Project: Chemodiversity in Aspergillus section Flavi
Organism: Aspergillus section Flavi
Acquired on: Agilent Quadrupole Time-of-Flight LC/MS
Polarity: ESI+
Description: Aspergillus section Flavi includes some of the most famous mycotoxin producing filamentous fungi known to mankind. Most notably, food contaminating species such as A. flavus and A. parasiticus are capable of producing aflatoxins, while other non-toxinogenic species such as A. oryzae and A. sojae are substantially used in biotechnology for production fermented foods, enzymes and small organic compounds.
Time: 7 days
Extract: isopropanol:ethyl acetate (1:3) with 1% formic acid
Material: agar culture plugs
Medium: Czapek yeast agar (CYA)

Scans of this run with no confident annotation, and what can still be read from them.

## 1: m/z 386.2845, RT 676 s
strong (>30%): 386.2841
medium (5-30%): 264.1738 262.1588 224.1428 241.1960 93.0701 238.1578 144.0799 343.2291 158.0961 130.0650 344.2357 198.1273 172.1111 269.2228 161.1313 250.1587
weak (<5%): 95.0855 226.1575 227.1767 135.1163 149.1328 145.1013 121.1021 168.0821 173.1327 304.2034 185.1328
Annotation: Likely formula C28H35N ([M+H]+, ion C28H36N+).
Peaks:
93.0701 C7H9+
95.0855 C7H11+
130.0650 C9H8N+
135.1163 C10H15+
144.0799 C10H10N+
145.1013 C11H13+
149.1328 C11H17+
158.0961 C11H12N+
161.1313 C12H17+
172.1111 C12H14N+
173.1327 C13H17+
185.1328 C14H17+
198.1273 C14H16N+ (C14H20 lost)
224.1428 C16H18N+ (C12H18 lost)
238.1578 C17H20N+ (C11H16 lost)
250.1587 C18H20N+ (C10H16 lost)
262.1588 C19H20N+ (C9H16 lost)
264.1738 C19H22N+ (C9H14 lost)
343.2291 C25H29N+•
344.2357 C25H30N+ (C3H6 lost)
386.2841 precursor

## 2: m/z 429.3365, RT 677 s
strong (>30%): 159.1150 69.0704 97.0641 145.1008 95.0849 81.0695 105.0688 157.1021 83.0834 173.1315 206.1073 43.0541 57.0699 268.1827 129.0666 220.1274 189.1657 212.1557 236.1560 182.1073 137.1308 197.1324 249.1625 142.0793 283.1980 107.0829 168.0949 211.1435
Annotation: Tentative composition C28H45O3+.
Peaks:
43.0541 C3H7+
57.0699 C4H9+
69.0704 C5H9+
81.0695 C6H9+
95.0849 C7H11+
97.0641 C6H9O+
105.0688 C8H9+
145.1008 C11H13+
173.1315 C13H17+
197.1324 C15H17+
212.1557 C16H20+•
268.1827 C19H24O+•

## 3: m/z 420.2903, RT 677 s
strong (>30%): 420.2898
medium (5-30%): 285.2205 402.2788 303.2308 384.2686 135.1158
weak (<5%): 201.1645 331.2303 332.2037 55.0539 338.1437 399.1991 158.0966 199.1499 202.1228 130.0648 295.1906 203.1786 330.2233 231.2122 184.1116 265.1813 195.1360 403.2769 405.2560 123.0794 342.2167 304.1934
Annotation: Tentative composition C28H38NO2+.
Peaks:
55.0539 C4H7+
123.0794 C8H11O+
130.0648 C9H8N+
135.1158 C10H15+
158.0966 C11H12N+
184.1116 C13H14N+
202.1228 C13H16NO+
203.1786 C15H23+
285.2205 C20H29O+ (C8H9NO lost)
303.2308 C20H31O2+ (C8H7N lost)
384.2686 C28H34N+ (2 H2O lost)
402.2788 C28H36NO+ (H2O lost)
420.2898 precursor

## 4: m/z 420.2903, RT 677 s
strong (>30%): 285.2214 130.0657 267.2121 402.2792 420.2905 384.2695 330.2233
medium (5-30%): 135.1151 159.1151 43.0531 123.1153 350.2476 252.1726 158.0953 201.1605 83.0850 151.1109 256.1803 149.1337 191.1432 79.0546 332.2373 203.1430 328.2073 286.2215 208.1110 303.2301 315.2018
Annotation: Mass differences fit H2O to 402.2792, 2 H2O to 384.2695. Small ions: 83.0850 C6H11+, 79.0546 C6H7+.

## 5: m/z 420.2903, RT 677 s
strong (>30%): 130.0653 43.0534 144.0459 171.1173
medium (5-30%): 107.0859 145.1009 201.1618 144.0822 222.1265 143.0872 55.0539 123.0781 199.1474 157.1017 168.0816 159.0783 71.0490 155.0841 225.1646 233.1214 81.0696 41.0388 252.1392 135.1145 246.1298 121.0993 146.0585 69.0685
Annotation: Small ions: 145.1009 C11H13+, 130.0653 C9H8N+, 107.0859 C8H11+, 81.0696 C6H9+, 71.0490 C4H7O+, 55.0539 C4H7+, 41.0388 C3H5+. Commonly read as 130.0653 (indole methylene), though other structures fit.

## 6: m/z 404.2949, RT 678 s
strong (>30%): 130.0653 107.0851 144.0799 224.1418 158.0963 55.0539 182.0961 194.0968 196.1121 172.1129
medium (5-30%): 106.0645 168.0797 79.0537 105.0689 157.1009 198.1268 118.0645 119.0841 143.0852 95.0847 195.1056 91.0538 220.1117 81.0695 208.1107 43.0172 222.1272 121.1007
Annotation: Likely formula C28H37NO ([M+H]+, ion C28H38NO+).
Peaks:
43.0172 C2H3O+
55.0539 C4H7+
79.0537 C6H7+
81.0695 C6H9+
91.0538 C7H7+
95.0847 C7H11+
105.0689 C8H9+
106.0645 C7H8N+
107.0851 C8H11+
118.0645 C8H8N+
121.1007 C9H13+
130.0653 C9H8N+
143.0852 C11H11+
144.0799 C10H10N+
157.1009 C12H13+
158.0963 C11H12N+
168.0797 C12H10N+
182.0961 C13H12N+
194.0968 C14H12N+
196.1121 C14H14N+
198.1268 C14H16N+
220.1117 C16H14N+ (C12H24O lost)
222.1272 C16H16N+ (C12H22O lost)

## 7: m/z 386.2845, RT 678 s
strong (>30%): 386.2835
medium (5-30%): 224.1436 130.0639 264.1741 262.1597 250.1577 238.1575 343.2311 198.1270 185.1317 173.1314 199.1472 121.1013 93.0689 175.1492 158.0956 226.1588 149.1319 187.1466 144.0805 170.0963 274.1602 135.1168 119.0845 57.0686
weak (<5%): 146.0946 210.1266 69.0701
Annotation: Likely formula C28H35N ([M+H]+, ion C28H36N+).
Peaks:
69.0701 C5H9+
93.0689 C7H9+
119.0845 C9H11+
121.1013 C9H13+
130.0639 C9H8N+
135.1168 C10H15+
144.0805 C10H10N+
149.1319 C11H17+
158.0956 C11H12N+
170.0963 C12H12N+
173.1314 C13H17+
185.1317 C14H17+
198.1270 C14H16N+ (C14H20 lost)
199.1472 C15H19+ (C13H17N lost)
210.1266 C15H16N+ (C13H20 lost)
224.1436 C16H18N+ (C12H18 lost)
226.1588 C16H20N+ (C12H16 lost)
250.1577 C18H20N+ (C10H16 lost)
264.1741 C19H22N+ (C9H14 lost)
386.2835 precursor

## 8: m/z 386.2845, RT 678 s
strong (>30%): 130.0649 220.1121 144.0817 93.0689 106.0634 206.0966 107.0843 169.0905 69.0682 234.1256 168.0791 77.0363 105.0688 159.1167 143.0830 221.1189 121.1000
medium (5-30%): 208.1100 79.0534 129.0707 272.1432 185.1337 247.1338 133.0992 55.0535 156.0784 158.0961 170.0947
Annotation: Tentative composition C28H36N+. Another ion of the same compound would help confirm this.

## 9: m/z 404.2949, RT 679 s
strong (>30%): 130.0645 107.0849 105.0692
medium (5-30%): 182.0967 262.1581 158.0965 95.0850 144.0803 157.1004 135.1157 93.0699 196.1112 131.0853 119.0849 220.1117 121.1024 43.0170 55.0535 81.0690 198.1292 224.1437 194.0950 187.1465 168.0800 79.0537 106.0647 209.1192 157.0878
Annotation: Likely formula C28H37NO ([M+H]+, ion C28H38NO+).
Peaks:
43.0170 C2H3O+
55.0535 C4H7+
79.0537 C6H7+
81.0690 C6H9+
93.0699 C7H9+
95.0850 C7H11+
105.0692 C8H9+
106.0647 C7H8N+
107.0849 C8H11+
119.0849 C9H11+
130.0645 C9H8N+
131.0853 C10H11+
135.1157 C10H15+
144.0803 C10H10N+
157.0878 C11H11N+•
157.1004 C12H13+
158.0965 C11H12N+
168.0800 C12H10N+
182.0967 C13H12N+
196.1112 C14H14N+
209.1192 C15H15N+•
220.1117 C16H14N+ (C12H24O lost)
224.1437 C16H18N+ (C12H20O lost)
262.1581 C19H20N+ (C9H18O lost)

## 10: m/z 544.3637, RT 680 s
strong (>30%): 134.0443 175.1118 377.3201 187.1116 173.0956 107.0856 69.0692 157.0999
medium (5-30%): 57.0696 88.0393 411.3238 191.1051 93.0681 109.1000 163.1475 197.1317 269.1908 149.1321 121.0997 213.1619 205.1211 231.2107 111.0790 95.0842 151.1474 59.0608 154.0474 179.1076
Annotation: Tentative composition C32H50NO6+.
Peaks:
57.0696 C4H9+
69.0692 C5H9+
88.0393 C3H6NO2+
107.0856 C8H11+
109.1000 C8H13+
134.0443 C4H8NO4+
149.1321 C11H17+
151.1474 C11H19+
157.0999 C12H13+
163.1475 C12H19+
173.0956 C12H13O+
175.1118 C12H15O+
187.1116 C13H15O+
197.1317 C15H17+
205.1211 C13H17O2+
231.2107 C17H27+
377.3201 C28H41+ (C4H9NO6 lost)
411.3238 C28H43O2+ (C4H7NO4 lost)

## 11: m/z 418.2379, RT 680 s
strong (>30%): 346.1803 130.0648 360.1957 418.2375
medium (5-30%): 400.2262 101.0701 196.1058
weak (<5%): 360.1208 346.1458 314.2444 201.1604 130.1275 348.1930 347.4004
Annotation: Tentative composition C27H32NO3+.
Ranked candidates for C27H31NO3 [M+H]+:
Paspalicine, CC1(C)OC23CCC4(C)C(CCC5Cc6c([nH]c7ccccc67)C54C)C2=CC(=O)C1O3: 16%
Cc1ccc2c3c([nH]c2c1)C1C(CCC2C4=CC(=O)C5OC4(CCC21C)OC5(C)C)C3: 4%
other: 80%
Peaks:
130.0648 C9H8N+
346.1803 C23H24NO2+ (C4H8O lost)
360.1957 C24H26NO2+ (C3H6O lost)
400.2262 C27H30NO2+ (H2O lost)
418.2375 precursor

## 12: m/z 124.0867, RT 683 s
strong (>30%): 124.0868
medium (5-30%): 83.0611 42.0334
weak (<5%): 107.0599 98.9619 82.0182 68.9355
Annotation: Composition C6H10N3+; not identified further. A better scan would help confirm this.
Peaks:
42.0334 C2H4N+ (C4H6N2 lost)
83.0611 C4H7N2+ (C2H3N lost)
107.0599 C6H7N2+ (NH3 lost)
124.0868 precursor

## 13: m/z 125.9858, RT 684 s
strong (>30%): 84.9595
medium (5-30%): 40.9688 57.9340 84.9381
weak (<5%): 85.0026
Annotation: Likely inorganic or metal-containing ion. A better scan would help confirm this.

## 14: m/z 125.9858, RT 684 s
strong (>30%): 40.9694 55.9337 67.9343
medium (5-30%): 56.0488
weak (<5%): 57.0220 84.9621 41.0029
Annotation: Likely inorganic or metal-containing ion.

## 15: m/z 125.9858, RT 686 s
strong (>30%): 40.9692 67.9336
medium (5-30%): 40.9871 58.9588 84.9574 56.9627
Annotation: Likely inorganic or metal-containing ion.

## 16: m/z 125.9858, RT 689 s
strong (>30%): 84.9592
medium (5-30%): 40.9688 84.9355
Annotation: Likely inorganic or metal-containing ion.

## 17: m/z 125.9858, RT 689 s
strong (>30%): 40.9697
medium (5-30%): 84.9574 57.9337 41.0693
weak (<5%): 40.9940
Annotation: Likely inorganic or metal-containing ion.

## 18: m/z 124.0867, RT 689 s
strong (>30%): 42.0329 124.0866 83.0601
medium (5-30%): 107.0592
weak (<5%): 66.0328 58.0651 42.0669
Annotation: Composition C6H10N3+; not identified further. A better scan would help confirm this.
Peaks:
42.0329 C2H4N+ (C4H6N2 lost)
66.0328 C4H4N+ (C2H6N2 lost)
83.0601 C4H7N2+ (C2H3N lost)
107.0592 C6H7N2+ (NH3 lost)
124.0866 precursor

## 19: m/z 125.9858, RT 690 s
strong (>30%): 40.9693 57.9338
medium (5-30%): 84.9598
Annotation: Likely inorganic or metal-containing ion.
